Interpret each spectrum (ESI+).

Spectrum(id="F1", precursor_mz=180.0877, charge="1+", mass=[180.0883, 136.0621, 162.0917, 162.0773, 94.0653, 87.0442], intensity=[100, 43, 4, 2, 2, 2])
Ion formula probably C7H10N5O+. RT = 0.4 min.
Chance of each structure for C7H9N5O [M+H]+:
- 2-(6-aminopurin-9-yl)ethanol, Nc1ncnc2c1ncn2CCO (0.29)
- 2-(6-imino-7H-purin-1-yl)ethanol, N=c1c2[nH]cnc2ncn1CCO (0.11)
- none of these (0.60)
Assigned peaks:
- m/z 136.0621 C5H6N5+
- m/z 162.0773 C7H8N5+
- m/z 180.0883 precursor

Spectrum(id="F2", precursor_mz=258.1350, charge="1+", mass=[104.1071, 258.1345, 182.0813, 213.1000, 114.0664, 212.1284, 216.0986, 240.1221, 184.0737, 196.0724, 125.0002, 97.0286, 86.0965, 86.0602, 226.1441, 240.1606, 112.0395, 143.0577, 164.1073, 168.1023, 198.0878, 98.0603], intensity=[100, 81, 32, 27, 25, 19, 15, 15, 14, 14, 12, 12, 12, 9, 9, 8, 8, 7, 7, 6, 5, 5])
Ion C12H20NO5+, likely [M+H]+ of C12H19NO5; structure open. RT = 0.4 min.
Assigned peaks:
- m/z 86.0602 C4H8NO+
- m/z 86.0965 C5H12N+
- m/z 97.0286 C5H5O2+
- m/z 98.0603 C5H8NO+
- m/z 104.1071 C5H14NO+
- m/z 112.0395 C5H6NO2+
- m/z 164.1073 C10H14NO+
- m/z 168.1023 C9H14NO2+
- m/z 182.0813 C9H12NO3+
- m/z 184.0737 C9H12O4+•
- m/z 196.0724 C10H12O4+•
- m/z 212.1284 C11H18NO3+
- m/z 213.1000 C10H15NO4+•
- m/z 258.1345 precursor

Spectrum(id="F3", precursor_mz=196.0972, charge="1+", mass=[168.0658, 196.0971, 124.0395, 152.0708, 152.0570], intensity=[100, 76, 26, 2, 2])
Ion C10H14NO3+, likely [M]+ of C10H14NO3; structure open. RT = 0.4 min.
Chance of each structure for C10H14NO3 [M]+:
- CCOC(=O)c1ccc[n+](CCO)c1 (in silico) (0.17)
- CCOC(=O)c1cc[n+](CCO)cc1 (in silico) (0.04)
- none of these (0.79)
Assigned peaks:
- m/z 124.0395 C6H6NO2+
- m/z 168.0658 C8H10NO3+
- m/z 196.0971 precursor

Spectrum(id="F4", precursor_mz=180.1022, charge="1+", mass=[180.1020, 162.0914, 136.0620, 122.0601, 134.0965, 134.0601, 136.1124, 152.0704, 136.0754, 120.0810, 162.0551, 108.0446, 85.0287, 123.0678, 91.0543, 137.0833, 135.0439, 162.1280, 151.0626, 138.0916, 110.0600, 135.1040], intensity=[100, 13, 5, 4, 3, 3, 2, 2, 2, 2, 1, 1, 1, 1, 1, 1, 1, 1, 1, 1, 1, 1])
Ion C10H14NO2+, likely [M+H]+ of C10H13NO2; structure open. RT = 0.6 min.
Chance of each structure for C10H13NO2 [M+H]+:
- Maltoxazine, O=C1CCC2=C1N1CCCC1OC2 (0.06)
- CC(O)=C1CC(=O)C2=C1CCCN2 (0.04)
- none of these (0.90)
Assigned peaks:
- m/z 85.0287 C4H5O2+
- m/z 91.0543 C7H7+
- m/z 108.0446 C6H6NO+
- m/z 110.0600 C6H8NO+
- m/z 120.0810 C8H10N+
- m/z 122.0601 C7H8NO+
- m/z 134.0601 C8H8NO+
- m/z 134.0965 C9H12N+
- m/z 135.0439 C8H7O2+
- m/z 136.0754 C8H10NO+
- m/z 136.1124 C9H14N+
- m/z 138.0916 C8H12NO+
- m/z 152.0704 C8H10NO2+
- m/z 162.0914 C10H12NO+
- m/z 180.1020 precursor

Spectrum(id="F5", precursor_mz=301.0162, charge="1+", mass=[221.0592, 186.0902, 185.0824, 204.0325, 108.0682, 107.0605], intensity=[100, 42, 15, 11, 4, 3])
Losses from the precursor: SO3 to 221.0592. Candidate ion formulas, none certain: C10H10ClN4O3S+, score 0.39. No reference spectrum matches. RT = 0.6 min

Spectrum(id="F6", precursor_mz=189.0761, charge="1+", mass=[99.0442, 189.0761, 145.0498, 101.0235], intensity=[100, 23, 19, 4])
Ion formula probably C8H13O5+. RT = 0.6 min.
Chance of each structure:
- 1,4,7-trioxacycloundecane-8,11-dione, O=C1CCC(=O)OCCOCCO1 as [M+H]+ (0.30)
- bis(2-hydroxyethyl) butanedioate, O=C(CCC(=O)OCCO)OCCO as [M+H-H2O]+ (0.09)
- none of these (0.61)
Assigned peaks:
- m/z 99.0442 C5H7O2+
- m/z 145.0498 C6H9O4+
- m/z 189.0761 precursor

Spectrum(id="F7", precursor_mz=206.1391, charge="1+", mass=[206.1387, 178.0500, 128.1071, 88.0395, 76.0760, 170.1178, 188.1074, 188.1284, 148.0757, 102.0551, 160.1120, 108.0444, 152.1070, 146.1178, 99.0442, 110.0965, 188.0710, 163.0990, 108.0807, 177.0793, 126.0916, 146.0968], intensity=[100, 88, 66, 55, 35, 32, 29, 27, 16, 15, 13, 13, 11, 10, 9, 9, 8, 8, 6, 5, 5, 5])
Ion formula C9H20NO4+; adduct and structure open. RT = 0.6 min.
Assigned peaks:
- m/z 76.0760 C3H10NO+
- m/z 88.0395 C3H6NO2+
- m/z 99.0442 C5H7O2+
- m/z 102.0551 C4H8NO2+
- m/z 108.0444 C6H6NO+
- m/z 108.0807 C7H10N+
- m/z 110.0965 C7H12N+
- m/z 126.0916 C7H12NO+
- m/z 128.1071 C7H14NO+
- m/z 146.1178 C7H16NO2+
- m/z 152.1070 C9H14NO+
- m/z 170.1178 C9H16NO2+
- m/z 188.1284 C9H18NO3+
- m/z 206.1387 precursor

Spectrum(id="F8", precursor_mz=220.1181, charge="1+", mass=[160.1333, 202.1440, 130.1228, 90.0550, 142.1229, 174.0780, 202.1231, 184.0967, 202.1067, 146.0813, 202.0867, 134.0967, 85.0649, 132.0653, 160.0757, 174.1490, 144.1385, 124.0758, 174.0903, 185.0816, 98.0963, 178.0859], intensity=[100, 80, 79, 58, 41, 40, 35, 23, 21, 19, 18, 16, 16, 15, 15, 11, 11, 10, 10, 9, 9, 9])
[M+H]+ of C9H17NO5; a weak lead is pantothenic acid, CC(C)(CO)C(O)C(=O)NCCC(=O)O or something close to it. RT = 0.7 min.
Chance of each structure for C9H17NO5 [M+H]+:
- pantothenic acid, CC(C)(CO)C(O)C(=O)NCCC(=O)O (0.48)
- none of these (0.52)
Assigned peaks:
- m/z 85.0649 C5H9O+
- m/z 90.0550 C3H8NO2+
- m/z 98.0963 C6H12N+
- m/z 124.0758 C7H10NO+
- m/z 130.1228 C7H16NO+
- m/z 132.0653 C5H10NO3+
- m/z 142.1229 C8H16NO+
- m/z 146.0813 C6H12NO3+
- m/z 184.0967 C9H14NO3+
- m/z 185.0816 C9H13O4+

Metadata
Species named by the depositors: Homo sapiens
MS platform: Q Exactive
Preparation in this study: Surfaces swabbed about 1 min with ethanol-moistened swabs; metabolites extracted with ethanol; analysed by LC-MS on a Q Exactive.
Material: surface swab
Extract: ethanol
Setting: house
Dataset: Homechem LCMS data
Tags: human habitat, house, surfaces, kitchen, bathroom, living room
